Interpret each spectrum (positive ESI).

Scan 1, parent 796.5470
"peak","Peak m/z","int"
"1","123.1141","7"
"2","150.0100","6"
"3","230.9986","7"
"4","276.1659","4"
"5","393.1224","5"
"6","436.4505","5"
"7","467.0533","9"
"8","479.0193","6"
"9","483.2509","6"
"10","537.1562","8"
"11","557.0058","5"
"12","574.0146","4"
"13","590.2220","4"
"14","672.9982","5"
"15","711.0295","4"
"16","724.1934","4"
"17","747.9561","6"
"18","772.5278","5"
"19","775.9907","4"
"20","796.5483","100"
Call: Ion formula probably C42H80NNaO9P+. Another ion of the same compound would help confirm this. Elutes at 350 s.

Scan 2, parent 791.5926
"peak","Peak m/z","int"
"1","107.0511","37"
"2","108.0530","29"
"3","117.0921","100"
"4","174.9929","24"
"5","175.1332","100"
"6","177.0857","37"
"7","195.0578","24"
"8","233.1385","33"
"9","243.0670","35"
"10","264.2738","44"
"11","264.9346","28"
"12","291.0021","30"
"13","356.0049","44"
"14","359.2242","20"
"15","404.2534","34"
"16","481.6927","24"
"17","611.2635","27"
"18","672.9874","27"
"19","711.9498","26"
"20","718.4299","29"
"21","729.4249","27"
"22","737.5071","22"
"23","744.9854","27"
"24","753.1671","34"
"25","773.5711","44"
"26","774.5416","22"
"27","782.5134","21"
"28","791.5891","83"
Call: Ion formula probably C42H84N2O9P+. A better scan would help confirm this. Elutes at 350 s.

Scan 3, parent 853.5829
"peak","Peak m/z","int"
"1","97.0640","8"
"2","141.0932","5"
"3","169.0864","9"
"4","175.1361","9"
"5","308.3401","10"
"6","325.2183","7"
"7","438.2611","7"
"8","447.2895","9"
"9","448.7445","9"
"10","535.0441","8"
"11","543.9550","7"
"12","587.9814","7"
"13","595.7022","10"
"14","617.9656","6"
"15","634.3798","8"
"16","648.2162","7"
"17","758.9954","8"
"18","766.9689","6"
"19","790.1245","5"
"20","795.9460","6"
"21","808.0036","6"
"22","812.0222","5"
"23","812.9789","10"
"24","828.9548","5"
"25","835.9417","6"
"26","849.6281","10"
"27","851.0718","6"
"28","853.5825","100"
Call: The ion is C42H86NaO15+. Another ion of the same compound would help confirm this. Elutes at 363 s.

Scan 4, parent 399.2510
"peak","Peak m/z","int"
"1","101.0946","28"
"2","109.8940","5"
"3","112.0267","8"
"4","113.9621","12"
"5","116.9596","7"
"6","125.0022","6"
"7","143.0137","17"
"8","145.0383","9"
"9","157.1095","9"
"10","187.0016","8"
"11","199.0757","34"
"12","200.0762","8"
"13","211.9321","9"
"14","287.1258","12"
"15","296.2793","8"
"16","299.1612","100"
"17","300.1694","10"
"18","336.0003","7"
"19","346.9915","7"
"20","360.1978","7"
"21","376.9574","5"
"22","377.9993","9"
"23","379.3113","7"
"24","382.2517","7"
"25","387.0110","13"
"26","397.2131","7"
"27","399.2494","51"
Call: [M+H]+ of C18H39O7P; best candidate, uncertain: Tri(butoxyethyl)phosphate, CCCCOCCOP(=O)(OCCOCCCC)OCCOCCCC. Class: Organic phosphoric acids and derivatives. Estimated probability 0.57. Elutes at 366 s.
Fragment ions: 287.1258 = C10H24O7P+ | 299.1612 = C12H28O6P+ | 399.2494 = C18H40O7P+ (precursor)
Structure candidates for C18H39O7P [M+H]+, most likely first: 71% Tri(butoxyethyl)phosphate, CCCCOCCOP(=O)(OCCOCCCC)OCCOCCCC | 7% tris[1-(2-methylpropoxy)ethyl] phosphate, CC(C)COC(C)OP(=O)(OC(C)OCC(C)C)OC(C)OCC(C)C | 22% none of these

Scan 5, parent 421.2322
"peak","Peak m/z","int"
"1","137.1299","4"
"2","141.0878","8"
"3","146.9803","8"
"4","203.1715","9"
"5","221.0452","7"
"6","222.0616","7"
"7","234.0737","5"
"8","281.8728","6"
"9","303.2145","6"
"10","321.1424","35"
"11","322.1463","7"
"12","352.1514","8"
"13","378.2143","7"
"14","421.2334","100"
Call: [M+Na]+ of C18H39O7P; best candidate, uncertain: Tri(butoxyethyl)phosphate, CCCCOCCOP(=O)(OCCOCCCC)OCCOCCCC. Class: Organic phosphoric acids and derivatives. Estimated probability 0.56. Elutes at 366 s.
Fragment ions: 141.0878 = C6H14NaO2+ | 321.1424 = C12H27NaO6P+ | 421.2334 = C18H39NaO7P+ (precursor)
Structure candidates for C18H39O7P [M+Na]+, most likely first: 56% Tri(butoxyethyl)phosphate, CCCCOCCOP(=O)(OCCOCCCC)OCCOCCCC | 44% none of these

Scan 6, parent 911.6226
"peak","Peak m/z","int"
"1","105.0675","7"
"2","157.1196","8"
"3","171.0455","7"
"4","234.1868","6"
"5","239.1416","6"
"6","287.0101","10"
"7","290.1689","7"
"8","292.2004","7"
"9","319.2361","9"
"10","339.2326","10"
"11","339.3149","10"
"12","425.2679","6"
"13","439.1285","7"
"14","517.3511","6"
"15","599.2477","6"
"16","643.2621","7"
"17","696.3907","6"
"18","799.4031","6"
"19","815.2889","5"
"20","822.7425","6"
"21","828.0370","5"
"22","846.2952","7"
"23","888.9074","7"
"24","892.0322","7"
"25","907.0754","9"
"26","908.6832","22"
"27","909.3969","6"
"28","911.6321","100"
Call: Ion formula probably C45H92NaO16+. Another ion of the same compound would help confirm this. Elutes at 381 s.

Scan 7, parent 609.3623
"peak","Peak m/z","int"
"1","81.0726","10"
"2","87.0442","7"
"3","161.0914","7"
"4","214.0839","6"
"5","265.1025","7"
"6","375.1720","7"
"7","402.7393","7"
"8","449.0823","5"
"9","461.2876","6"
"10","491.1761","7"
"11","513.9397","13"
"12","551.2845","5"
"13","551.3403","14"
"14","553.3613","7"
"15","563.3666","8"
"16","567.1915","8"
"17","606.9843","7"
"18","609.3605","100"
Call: Ion formula probably C31H54NaO10+. Another ion of the same compound would help confirm this. Elutes at 382 s.

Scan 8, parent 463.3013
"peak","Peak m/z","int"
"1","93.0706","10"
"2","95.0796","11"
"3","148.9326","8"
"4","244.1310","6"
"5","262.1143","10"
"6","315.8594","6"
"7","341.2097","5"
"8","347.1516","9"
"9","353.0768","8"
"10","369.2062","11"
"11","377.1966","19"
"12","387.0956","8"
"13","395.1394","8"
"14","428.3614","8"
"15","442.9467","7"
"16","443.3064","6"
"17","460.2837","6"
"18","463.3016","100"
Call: Ion formula probably C25H44NaO6+. Another ion of the same compound would help confirm this. Elutes at 385 s.

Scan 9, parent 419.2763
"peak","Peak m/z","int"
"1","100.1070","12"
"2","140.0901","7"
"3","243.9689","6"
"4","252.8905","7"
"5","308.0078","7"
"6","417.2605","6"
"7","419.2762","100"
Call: Ion formula probably C25H39O5+. A better scan would help confirm this. Elutes at 386 s.

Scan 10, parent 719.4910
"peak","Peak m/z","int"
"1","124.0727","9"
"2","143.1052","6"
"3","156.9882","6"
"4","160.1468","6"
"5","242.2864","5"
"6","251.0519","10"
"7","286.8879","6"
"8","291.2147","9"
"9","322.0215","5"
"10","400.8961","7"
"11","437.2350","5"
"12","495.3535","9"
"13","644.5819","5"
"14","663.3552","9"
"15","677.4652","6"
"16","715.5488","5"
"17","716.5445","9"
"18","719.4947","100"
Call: Ion formula probably C36H72NaO12+. Another ion of the same compound would help confirm this. Elutes at 391 s.

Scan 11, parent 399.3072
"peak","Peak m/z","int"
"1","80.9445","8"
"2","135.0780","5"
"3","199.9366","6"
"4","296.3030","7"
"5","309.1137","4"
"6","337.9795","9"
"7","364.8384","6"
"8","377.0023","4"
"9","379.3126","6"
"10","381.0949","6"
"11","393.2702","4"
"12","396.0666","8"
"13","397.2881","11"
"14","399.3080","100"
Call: Ion formula probably C21H44NaO5+. Another ion of the same compound would help confirm this. Elutes at 398 s.

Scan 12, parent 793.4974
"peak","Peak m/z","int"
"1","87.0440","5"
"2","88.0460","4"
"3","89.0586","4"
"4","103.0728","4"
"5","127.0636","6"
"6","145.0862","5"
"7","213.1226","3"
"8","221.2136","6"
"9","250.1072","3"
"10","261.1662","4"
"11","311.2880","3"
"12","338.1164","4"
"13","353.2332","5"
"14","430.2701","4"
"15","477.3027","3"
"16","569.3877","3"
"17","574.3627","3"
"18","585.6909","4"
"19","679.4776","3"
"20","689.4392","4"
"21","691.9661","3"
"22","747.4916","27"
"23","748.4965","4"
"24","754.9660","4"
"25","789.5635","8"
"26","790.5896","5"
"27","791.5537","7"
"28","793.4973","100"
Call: Losses from the precursor: CH2O2 to 747.4916. Fragments with one fitting formula: 145.0862 C7H13O3+, 89.0586 C4H9O2+, 87.0440 C4H7O2+. Commonly read as 89.0586 (polyethylene glycol unit), though other structures fit. Elutes at 402 s.

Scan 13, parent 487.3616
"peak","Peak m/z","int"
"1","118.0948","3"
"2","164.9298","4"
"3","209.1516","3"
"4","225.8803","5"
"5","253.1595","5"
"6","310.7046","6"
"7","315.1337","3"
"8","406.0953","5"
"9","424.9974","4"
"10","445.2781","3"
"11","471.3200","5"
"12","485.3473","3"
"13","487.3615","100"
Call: Ion formula probably C25H52NaO7+. Another ion of the same compound would help confirm this. Elutes at 403 s.

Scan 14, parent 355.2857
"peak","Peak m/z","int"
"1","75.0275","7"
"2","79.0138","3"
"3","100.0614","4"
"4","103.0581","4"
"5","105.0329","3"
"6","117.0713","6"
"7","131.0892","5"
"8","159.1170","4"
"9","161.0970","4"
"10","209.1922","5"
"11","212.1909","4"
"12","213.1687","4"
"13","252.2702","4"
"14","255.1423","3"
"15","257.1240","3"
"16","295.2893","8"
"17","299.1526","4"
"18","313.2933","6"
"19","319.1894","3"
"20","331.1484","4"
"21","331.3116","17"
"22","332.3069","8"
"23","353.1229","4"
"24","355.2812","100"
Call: Ion formula probably C21H39O4+. A better scan would help confirm this. Elutes at 403 s.

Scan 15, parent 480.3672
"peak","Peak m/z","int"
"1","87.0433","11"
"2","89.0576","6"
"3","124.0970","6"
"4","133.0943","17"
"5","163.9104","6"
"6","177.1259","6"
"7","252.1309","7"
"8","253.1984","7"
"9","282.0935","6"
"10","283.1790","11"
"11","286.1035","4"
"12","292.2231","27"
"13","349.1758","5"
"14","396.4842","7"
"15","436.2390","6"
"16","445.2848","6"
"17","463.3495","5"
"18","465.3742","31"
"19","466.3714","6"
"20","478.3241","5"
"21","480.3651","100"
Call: Ion formula probably C26H51NNaO5+. Another ion of the same compound would help confirm this. Elutes at 411 s.

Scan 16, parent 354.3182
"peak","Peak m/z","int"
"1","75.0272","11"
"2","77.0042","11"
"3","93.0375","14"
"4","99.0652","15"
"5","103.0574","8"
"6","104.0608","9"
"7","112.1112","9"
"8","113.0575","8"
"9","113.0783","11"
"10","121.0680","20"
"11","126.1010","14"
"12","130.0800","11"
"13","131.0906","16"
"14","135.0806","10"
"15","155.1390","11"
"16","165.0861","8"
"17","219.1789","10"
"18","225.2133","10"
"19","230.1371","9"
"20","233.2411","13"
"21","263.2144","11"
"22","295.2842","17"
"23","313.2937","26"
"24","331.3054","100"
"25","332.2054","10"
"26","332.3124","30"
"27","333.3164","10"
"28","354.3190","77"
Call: Fragments with one fitting formula: 135.0806 C9H11O+, 112.1112 C7H14N+. Elutes at 441 s.

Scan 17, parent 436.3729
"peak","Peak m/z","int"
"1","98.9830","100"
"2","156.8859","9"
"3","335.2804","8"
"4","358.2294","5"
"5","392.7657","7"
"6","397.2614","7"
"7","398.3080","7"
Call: Ion formula probably C24H51O6+. The selected precursor is its M+1 isotope peak. Elutes at 443 s.

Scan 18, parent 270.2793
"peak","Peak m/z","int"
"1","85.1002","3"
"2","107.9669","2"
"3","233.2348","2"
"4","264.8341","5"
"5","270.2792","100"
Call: The ion is C17H36NO+. Elutes at 456 s.

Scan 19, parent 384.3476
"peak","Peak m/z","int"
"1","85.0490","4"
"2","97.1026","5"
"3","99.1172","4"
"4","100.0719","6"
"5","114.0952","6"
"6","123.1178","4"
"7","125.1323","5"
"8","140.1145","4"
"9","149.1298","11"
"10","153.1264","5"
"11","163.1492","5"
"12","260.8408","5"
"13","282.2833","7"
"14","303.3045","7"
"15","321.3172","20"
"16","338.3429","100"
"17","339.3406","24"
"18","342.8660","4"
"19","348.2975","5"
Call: C23H46NO3+; most likely C23H45NO3 as [M+H]+. No structure assigned. Estimated probability 0.84. Elutes at 461 s.
Fragment ions: 99.1172 = C7H15+ | 125.1323 = C9H17+ | 153.1264 = C10H17O+ | 303.3045 = C22H39+ (loss of CH7NO3) | 338.3429 = C22H44NO+ (loss of CH2O2)

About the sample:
Mass spectrometer: maXis
Study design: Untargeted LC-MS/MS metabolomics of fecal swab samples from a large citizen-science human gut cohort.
Sample: run type: blank
Title: AmericanGut3K dataset
Keywords: Fecal
